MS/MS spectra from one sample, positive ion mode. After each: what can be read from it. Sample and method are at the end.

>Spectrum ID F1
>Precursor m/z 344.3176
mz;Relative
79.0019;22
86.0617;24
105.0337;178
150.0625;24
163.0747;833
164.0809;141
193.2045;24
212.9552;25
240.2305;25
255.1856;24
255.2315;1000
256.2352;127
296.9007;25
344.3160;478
Candidate ion formulas, none certain: C20H42NO3+ (score 0.48, explains 50%). Retention time: 335 s.

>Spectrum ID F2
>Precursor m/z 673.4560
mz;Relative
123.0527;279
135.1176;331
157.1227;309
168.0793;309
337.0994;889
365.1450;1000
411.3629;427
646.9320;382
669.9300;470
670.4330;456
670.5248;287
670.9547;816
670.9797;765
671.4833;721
Low-mass fragments fit 157.1227 C9H17O2+, 135.1176 C10H15+. Retention time: 530 s.

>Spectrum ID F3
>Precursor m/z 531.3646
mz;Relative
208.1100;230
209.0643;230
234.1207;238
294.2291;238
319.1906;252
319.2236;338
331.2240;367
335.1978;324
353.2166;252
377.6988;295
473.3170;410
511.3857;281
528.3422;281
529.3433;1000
No confident match or formula. Retention time: 346 s.

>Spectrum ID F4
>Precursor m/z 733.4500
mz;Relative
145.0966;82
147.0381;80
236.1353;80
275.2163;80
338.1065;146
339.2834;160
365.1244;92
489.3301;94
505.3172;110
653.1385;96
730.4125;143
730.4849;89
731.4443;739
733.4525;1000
Low-mass fragments fit 145.0966 C6H13N2O2+. Retention time: 433 s.

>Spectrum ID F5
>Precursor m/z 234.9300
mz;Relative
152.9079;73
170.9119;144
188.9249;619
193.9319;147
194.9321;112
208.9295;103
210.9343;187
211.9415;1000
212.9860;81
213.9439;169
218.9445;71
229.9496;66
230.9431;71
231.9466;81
Likely inorganic or metal-containing ion. (p = 0.65). Retention time: 674 s.

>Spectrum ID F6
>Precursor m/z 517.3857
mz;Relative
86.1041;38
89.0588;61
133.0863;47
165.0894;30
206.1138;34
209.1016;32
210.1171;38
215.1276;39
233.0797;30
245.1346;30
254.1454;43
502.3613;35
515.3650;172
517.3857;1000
Low-mass fragments fit 133.0863 C6H13O3+, 89.0588 C4H9O2+. Often a marker: 133.0863 (polyethylene glycol unit), 89.0588 (polyethylene glycol unit); isomers are possible. Retention time: 364 s.

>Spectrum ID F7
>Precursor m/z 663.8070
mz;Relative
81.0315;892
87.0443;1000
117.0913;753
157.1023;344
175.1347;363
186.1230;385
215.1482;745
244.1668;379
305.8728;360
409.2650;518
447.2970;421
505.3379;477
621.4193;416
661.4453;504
Low-mass fragments fit 117.0913 C6H13O2+, 87.0443 C4H7O2+. Retention time: 603 s.

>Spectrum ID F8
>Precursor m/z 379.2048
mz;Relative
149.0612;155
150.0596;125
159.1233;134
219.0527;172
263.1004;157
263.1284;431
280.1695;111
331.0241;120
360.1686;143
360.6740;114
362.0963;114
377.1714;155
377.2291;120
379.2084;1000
Low-mass fragments fit 159.1233 C6H15N4O+. Retention time: 203 s.

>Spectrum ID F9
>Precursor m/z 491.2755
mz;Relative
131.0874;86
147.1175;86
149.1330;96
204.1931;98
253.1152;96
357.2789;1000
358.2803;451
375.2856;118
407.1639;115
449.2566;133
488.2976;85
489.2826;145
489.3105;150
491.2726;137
Low-mass fragments fit 149.1330 C11H17+, 147.1175 C11H15+. Retention time: 310 s.

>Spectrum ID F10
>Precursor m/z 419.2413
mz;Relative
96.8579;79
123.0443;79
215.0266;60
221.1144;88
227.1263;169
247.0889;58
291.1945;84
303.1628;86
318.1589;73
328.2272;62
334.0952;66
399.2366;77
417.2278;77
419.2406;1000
Low-mass fragments fit 123.0443 C7H7O2+. Retention time: 274 s.

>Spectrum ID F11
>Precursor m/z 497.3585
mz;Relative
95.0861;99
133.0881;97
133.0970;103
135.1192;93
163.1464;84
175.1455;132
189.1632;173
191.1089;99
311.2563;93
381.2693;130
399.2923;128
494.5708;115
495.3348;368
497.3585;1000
Low-mass fragments fit 133.0970 C5H13N2O2+, 95.0861 C7H11+. Retention time: 446 s.

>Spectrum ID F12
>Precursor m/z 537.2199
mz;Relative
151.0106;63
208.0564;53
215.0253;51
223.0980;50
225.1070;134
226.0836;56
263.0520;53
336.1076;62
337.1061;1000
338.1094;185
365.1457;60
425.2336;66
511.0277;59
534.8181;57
Candidate ion formulas, none certain: C27H34N2NaO8+ (score 0.11, explains 77%). Retention time: 88 s.

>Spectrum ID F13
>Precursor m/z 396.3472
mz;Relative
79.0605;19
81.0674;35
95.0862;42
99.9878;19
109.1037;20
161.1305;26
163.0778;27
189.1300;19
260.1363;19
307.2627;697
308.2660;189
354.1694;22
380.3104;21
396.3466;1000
Tentative composition C24H46NO3+. (p = 0.63). Retention time: 359 s.
Annotated peaks: 95.0862 C7H11+ | 307.2627 C20H35O2+ loss of C4H11NO | 396.3466 C24H46NO3+ (precursor)
Candidates for C24H46NO3 [M]+, with the chance of each: 0.16 CCCCCC=CCC=CCCCCCCCC(=O)OCC[N+](C)(C)CCO (in silico) | 0.84 other

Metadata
Sample origin: Homo sapiens
Acquired on: maXis
Material: feces
Dataset: Danone fermentation study
Accession: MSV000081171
